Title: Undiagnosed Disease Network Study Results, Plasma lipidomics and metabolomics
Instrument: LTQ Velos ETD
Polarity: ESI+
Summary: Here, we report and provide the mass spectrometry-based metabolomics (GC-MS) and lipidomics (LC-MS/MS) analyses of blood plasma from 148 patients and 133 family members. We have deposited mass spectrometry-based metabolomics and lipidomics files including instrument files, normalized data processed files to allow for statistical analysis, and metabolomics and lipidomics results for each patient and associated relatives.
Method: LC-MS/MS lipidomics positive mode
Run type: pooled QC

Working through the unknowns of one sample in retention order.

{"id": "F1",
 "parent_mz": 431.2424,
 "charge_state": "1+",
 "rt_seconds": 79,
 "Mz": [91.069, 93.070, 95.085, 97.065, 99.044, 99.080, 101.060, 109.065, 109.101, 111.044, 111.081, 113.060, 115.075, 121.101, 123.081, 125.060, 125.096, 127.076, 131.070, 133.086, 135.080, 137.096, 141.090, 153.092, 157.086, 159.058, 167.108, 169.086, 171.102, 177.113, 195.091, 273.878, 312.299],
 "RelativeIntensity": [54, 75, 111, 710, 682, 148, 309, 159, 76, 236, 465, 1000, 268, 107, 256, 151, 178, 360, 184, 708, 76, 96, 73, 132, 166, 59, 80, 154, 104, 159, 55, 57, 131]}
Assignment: Formula candidates: C25H35O6+, score 0.69. If C25H35O6+: assigned ions: 171.102 C9H15O3+, 169.086 C9H13O3+, 157.086 C8H13O3+, 153.092 C9H13O2+, 141.090 C8H13O2+, 137.096 C9H13O+, 135.080 C9H11O+, 131.070 C6H11O3+, 127.076 C7H11O2+, 125.096 C8H13O+, 125.060 C7H9O2+, 123.081 C8H11O+, 121.101 C9H13+, 115.075 C6H11O2+, 113.060 C6H9O2+, 111.081 C7H11O+, 111.044 C6H7O2+, 109.101 C8H13+, 109.065 C7H9O+, 101.060 C5H9O2+, 99.080 C6H11O+, 99.044 C5H7O2+, 97.065 C6H9O+, 95.085 C7H11+, 93.070 C7H9+. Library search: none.

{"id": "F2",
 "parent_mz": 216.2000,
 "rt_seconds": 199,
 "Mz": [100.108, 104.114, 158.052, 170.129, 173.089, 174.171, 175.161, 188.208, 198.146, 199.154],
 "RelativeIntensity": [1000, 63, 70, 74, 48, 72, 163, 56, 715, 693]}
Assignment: Formula: undetermined. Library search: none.

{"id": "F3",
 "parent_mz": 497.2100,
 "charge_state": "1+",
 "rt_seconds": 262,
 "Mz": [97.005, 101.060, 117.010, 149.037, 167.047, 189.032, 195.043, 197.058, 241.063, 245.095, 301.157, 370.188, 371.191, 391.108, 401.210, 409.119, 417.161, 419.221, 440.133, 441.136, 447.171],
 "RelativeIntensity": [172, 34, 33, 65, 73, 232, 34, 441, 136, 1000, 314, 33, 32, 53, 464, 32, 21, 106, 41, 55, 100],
 "annotation": ["CH6O3P+", "", "", "C5H10O3P+", "C5H12O4P+", "C7H10O4P+", "", "C6H14O5P+", "C11H14O4P+", "C11H18O4P+", "C15H26O4P+", "", "", "", "C20H34O6P+ (loss of CH5O3P)", "", "", "", "", "", "C20H33O7P2+ (loss of CH6O2)"]}
Assignment: Best ion formula, uncertain: C21H39O9P2+. Confidence 0.51.

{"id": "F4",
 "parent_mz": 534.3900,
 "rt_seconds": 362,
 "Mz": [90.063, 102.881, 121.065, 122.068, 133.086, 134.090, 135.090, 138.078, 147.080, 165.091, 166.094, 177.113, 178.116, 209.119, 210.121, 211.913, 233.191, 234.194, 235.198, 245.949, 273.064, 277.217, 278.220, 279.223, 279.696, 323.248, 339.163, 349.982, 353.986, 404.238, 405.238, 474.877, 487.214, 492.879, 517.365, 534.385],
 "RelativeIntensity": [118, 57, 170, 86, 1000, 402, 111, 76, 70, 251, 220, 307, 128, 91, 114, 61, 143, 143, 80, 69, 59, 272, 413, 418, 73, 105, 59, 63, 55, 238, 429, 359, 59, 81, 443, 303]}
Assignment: Precursor loses NH3 to 517.365. Fragments with one fitting formula: 138.078 C5H8N5+, 133.086 C6H13O3+, 121.065 C8H9O+. Commonly read as 133.086 (polyethylene glycol unit), though other structures fit. Formula: undetermined. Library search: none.

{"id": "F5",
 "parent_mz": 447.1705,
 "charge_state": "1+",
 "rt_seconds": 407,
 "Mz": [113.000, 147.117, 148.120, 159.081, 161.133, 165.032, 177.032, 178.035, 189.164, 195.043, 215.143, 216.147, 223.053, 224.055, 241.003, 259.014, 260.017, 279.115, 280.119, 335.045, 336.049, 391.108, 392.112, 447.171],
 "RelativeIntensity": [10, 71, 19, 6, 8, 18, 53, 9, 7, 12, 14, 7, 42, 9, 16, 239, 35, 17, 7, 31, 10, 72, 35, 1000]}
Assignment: Precursor loses C4H8 to 391.108. Fragments with one fitting formula: 147.117 C11H15+. Formula candidates: C21H27N4O5S+, score 0.44. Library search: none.

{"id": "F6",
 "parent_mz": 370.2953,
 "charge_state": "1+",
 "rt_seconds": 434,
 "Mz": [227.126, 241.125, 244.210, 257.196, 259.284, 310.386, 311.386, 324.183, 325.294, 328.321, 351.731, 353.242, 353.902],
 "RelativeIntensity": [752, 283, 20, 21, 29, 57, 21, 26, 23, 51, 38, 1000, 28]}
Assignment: Best ion formula, uncertain: C21H40NO4+. This scan alone may not settle the call.

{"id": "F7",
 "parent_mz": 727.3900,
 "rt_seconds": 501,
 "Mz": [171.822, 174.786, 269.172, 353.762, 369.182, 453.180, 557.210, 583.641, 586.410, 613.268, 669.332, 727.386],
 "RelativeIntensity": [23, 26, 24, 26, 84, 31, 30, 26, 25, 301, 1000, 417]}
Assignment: Formula candidates: C32H59N2O16+, score 0.10. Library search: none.

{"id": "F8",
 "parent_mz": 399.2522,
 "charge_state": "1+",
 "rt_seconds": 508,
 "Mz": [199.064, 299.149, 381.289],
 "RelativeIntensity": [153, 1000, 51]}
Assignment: Ion formula C18H40O7P+; adduct and structure open. This scan alone may not settle the call. Some main peaks are unassigned, so the spectrum may be mixed.

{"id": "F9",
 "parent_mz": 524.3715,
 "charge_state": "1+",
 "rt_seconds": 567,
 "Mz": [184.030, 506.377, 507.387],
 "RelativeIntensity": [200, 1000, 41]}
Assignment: Ion formula C26H55NO7P+; adduct and structure open. Some main peaks are unassigned, so the spectrum may be mixed.

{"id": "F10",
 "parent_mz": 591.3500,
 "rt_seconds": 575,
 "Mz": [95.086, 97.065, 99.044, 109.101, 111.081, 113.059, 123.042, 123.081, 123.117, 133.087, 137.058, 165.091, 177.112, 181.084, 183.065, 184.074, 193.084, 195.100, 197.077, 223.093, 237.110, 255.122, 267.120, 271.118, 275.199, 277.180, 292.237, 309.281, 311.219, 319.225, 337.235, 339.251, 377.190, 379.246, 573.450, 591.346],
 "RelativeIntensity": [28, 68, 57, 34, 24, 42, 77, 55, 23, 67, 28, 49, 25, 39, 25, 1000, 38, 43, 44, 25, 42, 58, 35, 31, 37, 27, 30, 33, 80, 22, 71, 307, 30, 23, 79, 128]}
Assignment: Fragments with one fitting formula: 133.087 C6H13O3+, 123.081 C8H11O+. Formula: undetermined. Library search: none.

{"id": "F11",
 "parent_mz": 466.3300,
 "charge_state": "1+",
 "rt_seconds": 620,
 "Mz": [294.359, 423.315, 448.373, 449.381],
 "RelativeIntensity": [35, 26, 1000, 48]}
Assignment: Ion formula C23H49NO6P+; adduct and structure open. This scan alone may not settle the call. Some main peaks are unassigned, so the spectrum may be mixed.

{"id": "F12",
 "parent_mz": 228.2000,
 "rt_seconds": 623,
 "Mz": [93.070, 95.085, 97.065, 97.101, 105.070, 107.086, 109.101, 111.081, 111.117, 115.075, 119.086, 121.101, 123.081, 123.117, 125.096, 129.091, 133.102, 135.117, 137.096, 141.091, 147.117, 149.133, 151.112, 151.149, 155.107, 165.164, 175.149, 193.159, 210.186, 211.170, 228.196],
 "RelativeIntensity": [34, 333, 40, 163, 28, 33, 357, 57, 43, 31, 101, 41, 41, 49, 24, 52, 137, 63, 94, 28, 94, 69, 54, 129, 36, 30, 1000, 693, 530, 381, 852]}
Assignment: Formula: undetermined. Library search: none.

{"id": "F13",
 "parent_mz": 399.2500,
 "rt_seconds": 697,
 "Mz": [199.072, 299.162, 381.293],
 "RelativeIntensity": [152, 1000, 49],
 "annotation": ["", "C12H28O6P+ (*OP(=O)(OCCOCCCC)OCCOCCCC)", ""]}
Assignment: [M+H]+ of C18H39O7P, probably Tri(butoxyethyl)phosphate, CCCCOCCOP(=O)(OCCOCCCC)OCCOCCCC. This scan alone may not settle the call. Confidence 0.85.
Candidates for C18H39O7P [M+H]+, with the chance of each: Tri(butoxyethyl)phosphate, CCCCOCCOP(=O)(OCCOCCCC)OCCOCCCC: 0.85 | not listed: 0.15

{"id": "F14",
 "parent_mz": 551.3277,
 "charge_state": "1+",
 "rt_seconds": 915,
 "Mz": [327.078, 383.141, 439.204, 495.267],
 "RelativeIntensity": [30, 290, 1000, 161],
 "annotation": ["", "C22H24O4P+", "C26H32O4P+", "C30H40O4P+ (loss of C4H8)"]}
Assignment: [M+H]+ of C34H47O4P; best candidate, uncertain: bis(2,4-ditert-butylphenyl) phenyl phosphate, CC(C)(C)c1ccc(OP(=O)(Oc2ccccc2)Oc2ccc(C(C)(C)C)cc2C(C)(C)C)c(C(C)(C)C)c1. Class: Organic phosphoric acids and derivatives. Confidence 0.55.
Candidates for C34H47O4P [M+H]+, with the chance of each: bis(2,4-ditert-butylphenyl) phenyl phosphate, CC(C)(C)c1ccc(OP(=O)(Oc2ccccc2)Oc2ccc(C(C)(C)C)cc2C(C)(C)C)c(C(C)(C)C)c1: 0.55 | not listed: 0.45

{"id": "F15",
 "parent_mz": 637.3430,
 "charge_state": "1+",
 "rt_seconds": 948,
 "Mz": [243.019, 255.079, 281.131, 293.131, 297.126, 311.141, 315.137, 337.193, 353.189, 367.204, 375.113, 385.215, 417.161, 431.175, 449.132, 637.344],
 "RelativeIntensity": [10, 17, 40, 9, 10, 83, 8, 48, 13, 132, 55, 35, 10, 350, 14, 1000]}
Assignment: Formula candidates: C34H55O7P2+, score 0.46. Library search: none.

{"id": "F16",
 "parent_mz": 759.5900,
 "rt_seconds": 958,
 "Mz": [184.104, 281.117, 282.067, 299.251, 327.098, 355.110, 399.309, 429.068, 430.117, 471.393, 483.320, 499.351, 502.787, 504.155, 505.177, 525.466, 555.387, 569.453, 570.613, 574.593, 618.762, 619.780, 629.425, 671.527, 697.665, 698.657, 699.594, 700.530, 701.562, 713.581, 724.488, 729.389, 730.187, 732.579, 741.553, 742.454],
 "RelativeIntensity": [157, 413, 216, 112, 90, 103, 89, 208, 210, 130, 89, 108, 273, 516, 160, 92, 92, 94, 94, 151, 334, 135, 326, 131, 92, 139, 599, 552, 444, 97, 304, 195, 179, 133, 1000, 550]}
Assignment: Precursor loses HCN to 732.579. Formula candidates: C45H79N2O7+, score 0.08. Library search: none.
